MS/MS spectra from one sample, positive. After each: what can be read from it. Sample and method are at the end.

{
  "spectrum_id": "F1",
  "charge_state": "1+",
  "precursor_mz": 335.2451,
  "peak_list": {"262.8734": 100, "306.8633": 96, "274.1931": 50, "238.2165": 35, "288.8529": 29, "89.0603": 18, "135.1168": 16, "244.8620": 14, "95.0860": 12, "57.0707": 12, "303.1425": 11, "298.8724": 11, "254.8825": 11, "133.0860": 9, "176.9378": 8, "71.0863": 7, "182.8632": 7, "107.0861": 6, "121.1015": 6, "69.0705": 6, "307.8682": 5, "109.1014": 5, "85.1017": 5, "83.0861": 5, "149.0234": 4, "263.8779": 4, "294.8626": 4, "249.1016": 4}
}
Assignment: Low-mass fragments fit 135.1168 C10H15+, 133.0860 C6H13O3+, 121.1015 C9H13+, 109.1014 C8H13+, 107.0861 C8H11+, 95.0860 C7H11+, 89.0603 C4H9O2+, 69.0705 C5H9+. Commonly read as 89.0603 (polyethylene glycol unit), though other structures fit. No formula scored well. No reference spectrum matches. Retention time: 2678 s.

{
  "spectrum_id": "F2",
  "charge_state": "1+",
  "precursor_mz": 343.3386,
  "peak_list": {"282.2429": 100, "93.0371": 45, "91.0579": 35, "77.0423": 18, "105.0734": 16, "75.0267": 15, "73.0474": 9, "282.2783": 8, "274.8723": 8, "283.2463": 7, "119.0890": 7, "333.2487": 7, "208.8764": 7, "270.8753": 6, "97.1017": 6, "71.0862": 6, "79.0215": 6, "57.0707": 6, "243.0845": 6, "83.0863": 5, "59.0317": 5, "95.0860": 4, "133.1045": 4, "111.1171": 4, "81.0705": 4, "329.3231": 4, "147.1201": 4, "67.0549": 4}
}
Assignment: Low-mass fragments fit 97.1017 C7H13+, 83.0863 C6H11+, 71.0862 C5H11+. No formula scored well. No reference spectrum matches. Retention time: 2679 s.

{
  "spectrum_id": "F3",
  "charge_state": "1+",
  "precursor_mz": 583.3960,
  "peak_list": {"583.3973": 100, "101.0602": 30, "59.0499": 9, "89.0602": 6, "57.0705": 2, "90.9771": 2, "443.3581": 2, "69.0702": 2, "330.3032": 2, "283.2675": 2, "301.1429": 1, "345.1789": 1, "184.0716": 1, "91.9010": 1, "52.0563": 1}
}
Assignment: C34H56NaO6+; most likely C34H56O6 as [M+Na]+. No structure assigned. This ion alone may not settle the call. (p = 0.81). Retention time: 2683 s.
Fragment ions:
- 57.0705 = C4H9+
- 59.0499 = C3H7O+
- 69.0702 = C5H9+
- 101.0602 = C5H9O2+
- 301.1429 = C16H22NaO4+
- 583.3973 = C34H56NaO6+ (precursor)

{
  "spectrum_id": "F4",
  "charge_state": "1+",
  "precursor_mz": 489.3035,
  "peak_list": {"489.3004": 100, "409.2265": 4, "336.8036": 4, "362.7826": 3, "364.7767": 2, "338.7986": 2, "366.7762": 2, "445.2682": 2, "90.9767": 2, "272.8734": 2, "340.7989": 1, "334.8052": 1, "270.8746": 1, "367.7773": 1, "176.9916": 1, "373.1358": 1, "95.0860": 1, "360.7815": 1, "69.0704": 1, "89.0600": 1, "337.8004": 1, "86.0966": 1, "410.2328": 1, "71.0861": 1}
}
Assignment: Low-mass fragments fit 95.0860 C7H11+, 89.0600 C4H9O2+, 86.0966 C5H12N+, 71.0861 C5H11+, 69.0704 C5H9+. No formula scored well. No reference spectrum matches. Retention time: 2686 s.

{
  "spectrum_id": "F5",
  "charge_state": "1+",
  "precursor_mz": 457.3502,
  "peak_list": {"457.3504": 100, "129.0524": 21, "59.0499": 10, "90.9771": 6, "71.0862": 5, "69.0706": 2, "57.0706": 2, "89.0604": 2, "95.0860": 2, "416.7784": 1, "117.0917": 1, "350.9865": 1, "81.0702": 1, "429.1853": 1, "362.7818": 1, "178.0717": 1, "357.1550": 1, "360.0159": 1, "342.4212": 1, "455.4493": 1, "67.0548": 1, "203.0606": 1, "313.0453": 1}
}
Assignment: Low-mass fragments fit 117.0917 C6H13O2+, 95.0860 C7H11+, 89.0604 C4H9O2+, 81.0702 C6H9+, 71.0862 C5H11+. No formula scored well. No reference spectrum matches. Retention time: 2688 s.

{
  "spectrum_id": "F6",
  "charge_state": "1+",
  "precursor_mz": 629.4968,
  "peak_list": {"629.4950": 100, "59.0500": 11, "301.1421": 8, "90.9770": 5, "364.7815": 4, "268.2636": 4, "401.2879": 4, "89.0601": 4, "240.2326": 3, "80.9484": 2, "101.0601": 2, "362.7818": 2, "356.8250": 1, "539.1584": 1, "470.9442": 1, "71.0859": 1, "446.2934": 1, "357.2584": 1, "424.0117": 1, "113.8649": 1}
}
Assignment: Low-mass fragments fit 101.0601 C5H9O2+, 89.0601 C4H9O2+, 71.0859 C5H11+. Commonly read as 89.0601 (polyethylene glycol unit), though other structures fit. No formula scored well. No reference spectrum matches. Retention time: 2690 s.

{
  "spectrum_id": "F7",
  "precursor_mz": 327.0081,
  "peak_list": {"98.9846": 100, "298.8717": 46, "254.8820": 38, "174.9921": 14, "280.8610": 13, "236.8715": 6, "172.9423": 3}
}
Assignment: Ion formula probably C9H19Cl3O4P+. Likely class: Organic phosphoric acids and derivatives. (p = 0.66). Retention time: 2691 s.
Chance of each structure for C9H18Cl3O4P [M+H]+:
- Tris(1-chloro-2-propyl)phosphate, CC(CCl)OP(=O)(OC(C)CCl)OC(C)CCl 22%
- something else 78%

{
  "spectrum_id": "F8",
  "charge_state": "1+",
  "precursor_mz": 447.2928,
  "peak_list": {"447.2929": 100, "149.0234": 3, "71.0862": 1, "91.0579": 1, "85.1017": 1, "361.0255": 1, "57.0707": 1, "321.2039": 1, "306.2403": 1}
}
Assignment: Ion formula C21H44NaO8+; adduct and structure open. This ion alone may not settle the call. Retention time: 2692 s.

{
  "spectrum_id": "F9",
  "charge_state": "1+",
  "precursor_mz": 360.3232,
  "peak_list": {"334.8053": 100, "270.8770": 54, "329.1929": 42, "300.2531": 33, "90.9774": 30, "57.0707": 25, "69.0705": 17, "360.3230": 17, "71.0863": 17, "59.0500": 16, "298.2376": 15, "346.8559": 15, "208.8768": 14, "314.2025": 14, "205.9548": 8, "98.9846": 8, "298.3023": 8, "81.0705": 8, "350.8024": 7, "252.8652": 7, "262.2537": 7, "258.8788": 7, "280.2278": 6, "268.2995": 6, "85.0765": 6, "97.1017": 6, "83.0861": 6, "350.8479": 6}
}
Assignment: Ion formula C22H43NNaO+; adduct and structure open. This ion alone may not settle the call. Retention time: 2694 s.

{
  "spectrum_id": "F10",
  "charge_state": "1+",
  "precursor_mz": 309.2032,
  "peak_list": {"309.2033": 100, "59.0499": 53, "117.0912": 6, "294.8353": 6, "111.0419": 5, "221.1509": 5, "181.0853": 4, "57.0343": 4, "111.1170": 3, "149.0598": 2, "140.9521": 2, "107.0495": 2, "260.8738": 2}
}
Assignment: [M+Na]+ of C16H30O4; a weak lead is 2,2,4-Trimethyl-1,3-pentadienol diisobutyrate, CC(C)C(=O)OCC(C)(C)C(OC(=O)C(C)C)C(C)C or something close to it. (p = 0.61). Retention time: 2694 s.
Chance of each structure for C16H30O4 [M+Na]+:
- 2,2,4-Trimethyl-1,3-pentadienol diisobutyrate, CC(C)C(=O)OCC(C)(C)C(OC(=O)C(C)C)C(C)C 30%
- something else 70%
Fragment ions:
- 57.0343 = C3H5O+
- 59.0499 = C3H7O+
- 111.0419 = C4H8NaO2+ (loss of C12H22O2)
- 111.1170 = C8H15+ (loss of C8H15NaO4)
- 117.0912 = C6H13O2+ (loss of C10H17NaO2)
- 309.2033 = C16H30NaO4+ (precursor)

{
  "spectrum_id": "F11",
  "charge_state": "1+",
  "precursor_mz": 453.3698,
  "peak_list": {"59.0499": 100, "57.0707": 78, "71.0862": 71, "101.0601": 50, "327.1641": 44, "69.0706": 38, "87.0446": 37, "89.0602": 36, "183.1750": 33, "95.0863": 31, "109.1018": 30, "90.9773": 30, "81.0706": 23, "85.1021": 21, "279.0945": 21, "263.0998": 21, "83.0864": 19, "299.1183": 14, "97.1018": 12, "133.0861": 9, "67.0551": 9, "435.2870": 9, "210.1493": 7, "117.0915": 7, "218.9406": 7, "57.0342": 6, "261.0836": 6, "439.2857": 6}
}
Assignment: Low-mass fragments fit 133.0861 C6H13O3+, 117.0915 C6H13O2+, 109.1018 C8H13+, 101.0601 C5H9O2+, 97.1018 C7H13+, 95.0863 C7H11+, 89.0602 C4H9O2+, 87.0446 C4H7O2+, 81.0706 C6H9+, 71.0862 C5H11+, 69.0706 C5H9+, 57.0342 C3H5O+. Commonly read as 89.0602 (polyethylene glycol unit), though other structures fit. No formula scored well. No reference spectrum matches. Retention time: 2695 s.

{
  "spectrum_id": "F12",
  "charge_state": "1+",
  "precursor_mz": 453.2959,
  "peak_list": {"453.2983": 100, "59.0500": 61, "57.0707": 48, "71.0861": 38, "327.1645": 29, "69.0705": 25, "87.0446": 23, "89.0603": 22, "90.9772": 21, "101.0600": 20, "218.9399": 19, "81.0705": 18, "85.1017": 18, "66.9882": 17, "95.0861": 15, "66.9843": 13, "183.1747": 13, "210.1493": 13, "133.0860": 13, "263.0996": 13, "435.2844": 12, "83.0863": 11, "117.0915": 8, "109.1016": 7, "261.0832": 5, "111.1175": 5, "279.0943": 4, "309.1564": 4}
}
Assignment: Low-mass fragments fit 133.0860 C6H13O3+, 117.0915 C6H13O2+, 111.1175 C8H15+, 109.1016 C8H13+, 101.0600 C5H9O2+, 95.0861 C7H11+, 89.0603 C4H9O2+, 87.0446 C4H7O2+, 85.1017 C6H13+, 83.0863 C6H11+, 81.0705 C6H9+, 71.0861 C5H11+, 69.0705 C5H9+. Commonly read as 133.0860 (polyethylene glycol unit), 89.0603 (polyethylene glycol unit), though other structures fit. No formula scored well. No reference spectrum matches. Retention time: 2697 s.

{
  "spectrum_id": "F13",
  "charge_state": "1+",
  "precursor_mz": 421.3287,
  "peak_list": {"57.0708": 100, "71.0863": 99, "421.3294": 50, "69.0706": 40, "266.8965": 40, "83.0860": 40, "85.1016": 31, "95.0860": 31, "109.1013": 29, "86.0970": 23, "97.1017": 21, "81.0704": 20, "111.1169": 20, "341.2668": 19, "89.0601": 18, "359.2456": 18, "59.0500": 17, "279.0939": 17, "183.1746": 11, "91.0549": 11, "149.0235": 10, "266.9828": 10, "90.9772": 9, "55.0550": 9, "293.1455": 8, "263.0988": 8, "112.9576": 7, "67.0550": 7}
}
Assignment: Low-mass fragments fit 149.0235 C8H5O3+, 111.1169 C8H15+, 109.1013 C8H13+, 97.1017 C7H13+, 95.0860 C7H11+, 91.0549 C7H7+, 89.0601 C4H9O2+, 86.0970 C5H12N+, 85.1016 C6H13+, 83.0860 C6H11+, 81.0704 C6H9+, 71.0863 C5H11+, 69.0706 C5H9+. Commonly read as 89.0601 (polyethylene glycol unit), though other structures fit. No formula scored well. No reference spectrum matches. Retention time: 2697 s.

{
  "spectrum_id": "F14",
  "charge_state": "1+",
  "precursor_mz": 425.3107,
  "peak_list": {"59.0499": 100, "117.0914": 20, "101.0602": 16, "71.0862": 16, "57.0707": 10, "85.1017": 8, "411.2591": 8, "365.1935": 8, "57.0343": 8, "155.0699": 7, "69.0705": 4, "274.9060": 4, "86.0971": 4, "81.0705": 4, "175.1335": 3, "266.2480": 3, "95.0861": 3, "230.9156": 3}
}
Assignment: [M+H]+ of C21H44O8; probably PPG (7), CC(O)COC(C)COC(C)COC(C)COC(C)COC(C)COC(C)CO or a near isomer. Likely class: Organooxygen compounds. (p = 0.88). Retention time: 2699 s.
Chance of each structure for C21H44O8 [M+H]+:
- PPG (7), CC(O)COC(C)COC(C)COC(C)COC(C)COC(C)COC(C)CO 26%
- CC(O)COCC(C)OCC(C)OCC(C)OCC(C)OCC(C)OCC(C)O 6%
- something else 68%
Fragment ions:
- 57.0343 = C3H5O+
- 57.0707 = C4H9+
- 59.0499 = C3H7O+
- 69.0705 = C5H9+
- 71.0862 = C5H11+
- 85.1017 = C6H13+
- 101.0602 = C5H9O2+
- 117.0914 = C6H13O2+
- 155.0699 = C8H11O3+

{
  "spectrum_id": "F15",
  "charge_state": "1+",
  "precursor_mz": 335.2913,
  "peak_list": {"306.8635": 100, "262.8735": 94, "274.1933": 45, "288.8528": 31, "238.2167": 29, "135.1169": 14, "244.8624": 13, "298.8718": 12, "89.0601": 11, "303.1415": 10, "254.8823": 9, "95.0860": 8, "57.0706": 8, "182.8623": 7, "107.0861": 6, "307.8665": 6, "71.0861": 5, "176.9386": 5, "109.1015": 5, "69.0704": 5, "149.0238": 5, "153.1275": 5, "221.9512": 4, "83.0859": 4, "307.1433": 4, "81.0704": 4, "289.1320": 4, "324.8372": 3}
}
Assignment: Low-mass fragments fit 135.1169 C10H15+, 107.0861 C8H11+, 95.0860 C7H11+, 89.0601 C4H9O2+, 71.0861 C5H11+. No formula scored well. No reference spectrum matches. Retention time: 2700 s.

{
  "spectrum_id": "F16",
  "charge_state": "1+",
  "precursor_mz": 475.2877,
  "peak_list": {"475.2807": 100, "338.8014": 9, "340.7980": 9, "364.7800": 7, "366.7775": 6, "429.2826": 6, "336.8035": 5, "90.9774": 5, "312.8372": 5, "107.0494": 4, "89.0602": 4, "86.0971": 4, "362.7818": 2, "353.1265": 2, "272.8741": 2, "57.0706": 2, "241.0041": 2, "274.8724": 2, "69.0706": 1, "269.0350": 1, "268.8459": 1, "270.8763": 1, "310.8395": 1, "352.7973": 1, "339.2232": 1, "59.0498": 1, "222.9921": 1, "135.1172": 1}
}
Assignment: Mass differences fit CH2O2 to 429.2826. Low-mass fragments fit 135.1172 C10H15+, 107.0494 C7H7O+, 89.0602 C4H9O2+, 86.0971 C5H12N+, 69.0706 C5H9+, 59.0498 C3H7O+, 57.0706 C4H9+. Commonly read as 89.0602 (polyethylene glycol unit), 86.0971 (leucine or isoleucine immonium), though other structures fit. No formula scored well. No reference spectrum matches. Retention time: 2701 s.

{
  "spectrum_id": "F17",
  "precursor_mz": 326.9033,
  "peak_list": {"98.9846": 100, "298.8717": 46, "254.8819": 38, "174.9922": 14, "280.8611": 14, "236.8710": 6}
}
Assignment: Reads as inorganic or metal-containing ion. (p = 0.80). Retention time: 2701 s.

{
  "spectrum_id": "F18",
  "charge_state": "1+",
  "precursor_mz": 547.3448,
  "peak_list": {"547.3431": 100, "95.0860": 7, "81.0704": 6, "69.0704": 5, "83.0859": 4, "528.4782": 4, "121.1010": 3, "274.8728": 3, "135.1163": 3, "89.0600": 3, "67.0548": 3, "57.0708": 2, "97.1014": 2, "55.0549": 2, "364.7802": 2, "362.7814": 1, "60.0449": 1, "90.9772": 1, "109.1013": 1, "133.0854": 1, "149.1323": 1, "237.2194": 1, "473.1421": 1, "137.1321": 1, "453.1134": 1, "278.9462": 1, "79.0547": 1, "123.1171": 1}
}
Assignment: Low-mass fragments fit 123.1171 C9H15+, 109.1013 C8H13+, 97.1014 C7H13+, 95.0860 C7H11+, 89.0600 C4H9O2+, 83.0859 C6H11+, 81.0704 C6H9+, 79.0547 C6H7+, 69.0704 C5H9+, 67.0548 C5H7+, 60.0449 C2H6NO+. Commonly read as 89.0600 (polyethylene glycol unit), though other structures fit. No formula scored well. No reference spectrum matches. Retention time: 2702 s.

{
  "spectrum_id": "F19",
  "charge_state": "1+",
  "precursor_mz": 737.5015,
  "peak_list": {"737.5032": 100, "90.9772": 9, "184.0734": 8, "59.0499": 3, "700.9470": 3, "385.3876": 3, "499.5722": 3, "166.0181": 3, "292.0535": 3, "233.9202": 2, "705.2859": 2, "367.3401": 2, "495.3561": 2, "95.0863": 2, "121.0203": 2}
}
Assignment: Low-mass fragments fit 95.0863 C7H11+, 59.0499 C3H7O+. No formula scored well. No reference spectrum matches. Retention time: 2703 s.

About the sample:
Organism: Vulcanidas insolatus
Instrument: Q Exactive
Preparation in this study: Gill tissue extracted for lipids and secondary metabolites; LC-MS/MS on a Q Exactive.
Material: gill tissue
Data set: Bathymodiolus comp
Keywords: metabolomics
